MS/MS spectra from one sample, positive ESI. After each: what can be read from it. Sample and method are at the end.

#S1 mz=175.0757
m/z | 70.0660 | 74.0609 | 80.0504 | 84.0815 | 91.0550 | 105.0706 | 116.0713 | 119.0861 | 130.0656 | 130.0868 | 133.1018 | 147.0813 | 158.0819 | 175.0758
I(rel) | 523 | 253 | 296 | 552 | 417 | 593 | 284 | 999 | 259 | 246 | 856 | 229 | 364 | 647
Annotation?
Losses from the precursor: CO to 147.0813. By mass alone: 130.0656 C9H8N+, 119.0861 C9H11+, 105.0706 C8H9+, 91.0550 C7H7+, 84.0815 C5H10N+, 80.0504 C5H6N+. Commonly read as 130.0656 (indole methylene), 91.0550 (benzyl or tropylium), 84.0815 (lysine or pipecolate immonium), though other structures fit. RT = 11.2 min

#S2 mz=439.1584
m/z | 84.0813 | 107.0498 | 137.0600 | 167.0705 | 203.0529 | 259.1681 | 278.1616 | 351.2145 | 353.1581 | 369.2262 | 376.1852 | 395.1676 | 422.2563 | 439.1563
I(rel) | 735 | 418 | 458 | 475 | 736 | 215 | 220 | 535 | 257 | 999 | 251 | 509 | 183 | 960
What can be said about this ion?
Losses from the precursor: C3H2O3 to 353.1581. By mass alone: 107.0498 C7H7O+, 84.0813 C5H10N+. Commonly read as 84.0813 (lysine or pipecolate immonium), though other structures fit. RT = 11.1 min

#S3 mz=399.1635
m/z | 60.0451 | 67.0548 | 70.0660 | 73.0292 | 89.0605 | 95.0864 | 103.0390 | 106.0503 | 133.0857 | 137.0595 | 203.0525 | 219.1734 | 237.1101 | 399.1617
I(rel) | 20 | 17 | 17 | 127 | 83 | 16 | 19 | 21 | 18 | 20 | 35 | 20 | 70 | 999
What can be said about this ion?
Losses from the precursor: C6H10O5 to 237.1101. By mass alone: 106.0503 C3H8NO3+, 95.0864 C7H11+, 89.0605 C4H9O2+, 73.0292 C3H5O2+, 70.0660 C4H8N+, 67.0548 C5H7+, 60.0451 C2H6NO+. Commonly read as 89.0605 (polyethylene glycol unit), though other structures fit. RT = 11.1 min

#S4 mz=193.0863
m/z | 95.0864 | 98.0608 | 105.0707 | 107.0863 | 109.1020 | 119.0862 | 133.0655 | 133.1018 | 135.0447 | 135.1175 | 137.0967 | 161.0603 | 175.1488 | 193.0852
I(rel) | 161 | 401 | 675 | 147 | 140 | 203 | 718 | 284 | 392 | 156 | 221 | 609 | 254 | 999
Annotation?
Losses from the precursor: CH4O to 161.0603, C2H4O2 to 133.0655, C2H2O3 to 119.0862, C3H2O3 to 107.0863. By mass alone: 137.0967 C9H13O+, 133.1018 C10H13+, 119.0862 C9H11+, 109.1020 C8H13+, 107.0863 C8H11+, 105.0707 C8H9+, 98.0608 C5H8NO+, 95.0864 C7H11+. RT = 11.1 min

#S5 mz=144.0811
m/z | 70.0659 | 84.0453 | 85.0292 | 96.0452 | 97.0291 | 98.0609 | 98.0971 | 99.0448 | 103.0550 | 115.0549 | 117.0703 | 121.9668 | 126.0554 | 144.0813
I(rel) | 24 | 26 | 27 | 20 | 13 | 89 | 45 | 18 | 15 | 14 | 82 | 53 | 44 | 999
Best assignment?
Ion formula probably C10H10N+. RT = 11.1 min

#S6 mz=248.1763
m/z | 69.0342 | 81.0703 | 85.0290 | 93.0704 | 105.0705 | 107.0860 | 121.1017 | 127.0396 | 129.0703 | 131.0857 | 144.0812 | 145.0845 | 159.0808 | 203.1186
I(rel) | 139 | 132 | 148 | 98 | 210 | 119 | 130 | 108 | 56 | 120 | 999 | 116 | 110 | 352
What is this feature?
Formula candidates: C14H22N3O+ (73% of fragment height). If right, neutral C14H21N3O, [M+H]+. Assuming C14H22N3O+: main product ions: 203.1186 C12H15N2O+, 159.0808 C11H11O+, 144.0812 C10H10N+, 131.0857 C10H11+, 129.0703 C10H9+, 121.1017 C9H13+, 107.0860 C8H11+, 105.0705 C8H9+, 93.0704 C7H9+, 81.0703 C6H9+, 69.0342 C4H5O+. Losses from the precursor: C2H7N to 203.1186. RT = 11.2 min

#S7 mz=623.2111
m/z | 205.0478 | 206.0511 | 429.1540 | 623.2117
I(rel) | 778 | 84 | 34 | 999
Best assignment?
C31H36NaO12+; most likely C31H36O12 as [M+Na]+. No structure assigned. RT = 11.1 min.
Peak formulas, by exact mass: 205.0478 C9H10NaO4+; 429.1540 C21H26NaO8+; 623.2117 C31H36NaO12+ (precursor)

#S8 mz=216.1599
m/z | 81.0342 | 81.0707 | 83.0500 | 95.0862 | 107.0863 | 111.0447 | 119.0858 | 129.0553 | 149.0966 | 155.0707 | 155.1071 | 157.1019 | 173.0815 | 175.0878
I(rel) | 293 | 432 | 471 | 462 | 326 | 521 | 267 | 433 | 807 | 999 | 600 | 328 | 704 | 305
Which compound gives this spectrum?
C11H22NO3+; most likely C11H21NO3 as [M+H]+. No structure assigned. RT = 11.1 min.
Peak formulas, by exact mass: 81.0342 C5H5O+; 81.0707 C6H9+; 83.0500 C5H7O+; 95.0862 C7H11+; 107.0863 C8H11+; 111.0447 C6H7O2+; 119.0858 C9H11+; 129.0553 C6H9O3+; 149.0966 C10H13O+; 155.1071 C9H15O2+

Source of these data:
Source: Cyrtopodium glutiniferum
MS platform: Q Exactive Plus
Preparation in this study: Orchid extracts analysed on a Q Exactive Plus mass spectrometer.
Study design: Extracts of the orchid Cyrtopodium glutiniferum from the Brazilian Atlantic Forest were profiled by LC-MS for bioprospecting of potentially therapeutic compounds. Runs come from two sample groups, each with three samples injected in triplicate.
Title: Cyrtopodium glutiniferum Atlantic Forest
